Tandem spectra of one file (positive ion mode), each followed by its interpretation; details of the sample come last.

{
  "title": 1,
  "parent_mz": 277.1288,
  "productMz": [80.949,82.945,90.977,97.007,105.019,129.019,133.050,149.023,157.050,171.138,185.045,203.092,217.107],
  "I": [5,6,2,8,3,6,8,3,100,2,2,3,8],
  "ion": ["","","","","","C5H5O4+ (loss of C7H16O3)","C5H9O4+ (loss of C7H12O3)","","C7H9O4+ (loss of C5H12O3)","","","","C10H17O5+ (loss of C2H4O2)"]
}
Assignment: [M+H]+ of C12H20O7, probably Triethyl citrate, CCOC(=O)CC(O)(CC(=O)OCC)C(=O)OCC. Likely class: Carboxylic acids and derivatives. (p = 0.90). Observed at 12.6 min. Energy setting: 27.5.
Chance of each structure for C12H20O7 [M+H]+: Triethyl citrate, CCOC(=O)CC(O)(CC(=O)OCC)C(=O)OCC: 0.90 | other: 0.10

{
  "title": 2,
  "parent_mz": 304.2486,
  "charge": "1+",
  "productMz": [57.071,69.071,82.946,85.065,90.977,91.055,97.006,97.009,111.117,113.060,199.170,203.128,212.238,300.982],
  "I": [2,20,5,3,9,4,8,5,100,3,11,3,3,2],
  "ion": ["","C5H9+","","","","C7H7+","","","C8H15+ (loss of C8H19NO4)","","C12H23O2+ (loss of C4H11NO2)","","",""]
}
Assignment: [M+NH4]+ of C16H30O4, probably 2,2,4-Trimethyl-1,3-pentadienol diisobutyrate, CC(C)C(=O)OCC(C)(C)C(OC(=O)C(C)C)C(C)C. Likely class: Carboxylic acids and derivatives. (p = 0.86). Observed at 12.6 min. Energy setting: 27.5.
Chance of each structure for C16H30O4 [M+NH4]+: 2,2,4-Trimethyl-1,3-pentadienol diisobutyrate, CC(C)C(=O)OCC(C)(C)C(OC(=O)C(C)C)C(C)C: 0.86 | (3-butanoyloxy-2,2,4-trimethylpentyl) butanoate, CCCC(=O)OCC(C)(C)C(OC(=O)CCC)C(C)C: 0.04 | other: 0.10

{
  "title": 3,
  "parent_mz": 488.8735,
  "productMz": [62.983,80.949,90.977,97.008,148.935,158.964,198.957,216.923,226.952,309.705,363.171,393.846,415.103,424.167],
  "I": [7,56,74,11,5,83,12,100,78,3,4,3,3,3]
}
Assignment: Reads as inorganic or metal-containing ion. (p = 0.80). Observed at 12.6 min. Energy setting: 27.5.

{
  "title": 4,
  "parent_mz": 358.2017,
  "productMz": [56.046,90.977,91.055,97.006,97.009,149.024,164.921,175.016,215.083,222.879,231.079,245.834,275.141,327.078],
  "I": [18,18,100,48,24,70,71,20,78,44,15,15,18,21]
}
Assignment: Best ion formula, uncertain: C21H28NO4+. A better scan would help confirm this. Some main peaks are unassigned, so the spectrum may be mixed. Observed at 12.6 min. Energy setting: 27.5.

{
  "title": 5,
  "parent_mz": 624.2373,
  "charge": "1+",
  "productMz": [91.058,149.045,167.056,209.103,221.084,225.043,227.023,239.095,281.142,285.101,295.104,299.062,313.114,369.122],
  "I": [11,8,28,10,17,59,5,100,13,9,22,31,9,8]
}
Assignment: Reads as siloxane background ion. (p = 0.95). Observed at 12.7 min. Energy setting: 27.5.

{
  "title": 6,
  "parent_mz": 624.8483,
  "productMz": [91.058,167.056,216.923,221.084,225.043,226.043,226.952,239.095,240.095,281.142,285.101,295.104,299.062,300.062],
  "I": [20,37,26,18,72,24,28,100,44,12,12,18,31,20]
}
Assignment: Reads as inorganic or metal-containing ion. A better scan would help confirm this. (p = 0.78) The spectrum may be mixed. Observed at 12.6 min. Energy setting: 27.5.

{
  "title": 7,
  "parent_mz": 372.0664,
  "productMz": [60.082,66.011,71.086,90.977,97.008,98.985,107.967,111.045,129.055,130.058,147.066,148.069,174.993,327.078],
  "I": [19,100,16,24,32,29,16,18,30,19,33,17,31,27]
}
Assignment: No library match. Formula: undetermined. By mass alone: 147.066 C6H11O4+, 129.055 C6H9O3+, 111.045 C6H7O2+. The spectrum may be mixed. Observed at 12.5 min. Energy setting: 27.5.

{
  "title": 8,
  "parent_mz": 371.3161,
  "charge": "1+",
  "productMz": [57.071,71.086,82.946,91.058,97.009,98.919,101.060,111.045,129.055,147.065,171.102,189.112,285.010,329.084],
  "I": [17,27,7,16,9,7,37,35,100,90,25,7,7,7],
  "ion": ["C4H9+","C5H11+","","","","","C5H9O2+","C6H7O2+","C6H9O3+","C6H11O4+","C9H15O3+","C9H17O4+ (loss of C13H26)","",""]
}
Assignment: [M+H]+ of C22H42O4, probably Di(2-ethylhexyl) adipate, CCCCC(CC)COC(=O)CCCCC(=O)OCC(CC)CCCC. Likely class: Fatty Acyls. (p = 0.85). Observed at 12.6 min. Energy setting: 27.5.
Chance of each structure for C22H42O4 [M+H]+: Di(2-ethylhexyl) adipate, CCCCC(CC)COC(=O)CCCCC(=O)OCC(CC)CCCC: 0.85 | other: 0.15

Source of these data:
Organism or sample type: Homo sapiens
Mass spectrometer: Thermo Q Exactive Orbitrap
Study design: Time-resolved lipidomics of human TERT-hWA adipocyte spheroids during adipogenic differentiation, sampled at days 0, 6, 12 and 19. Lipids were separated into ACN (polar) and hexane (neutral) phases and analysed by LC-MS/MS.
Run details: treatment: adipogenic differentiation cocktail; extract: ACN phase; strain: TERT-hWA; method: ACN phase; reversed phase C18; positive mode; time: day 6; material: Adipocyte spheroids
Project: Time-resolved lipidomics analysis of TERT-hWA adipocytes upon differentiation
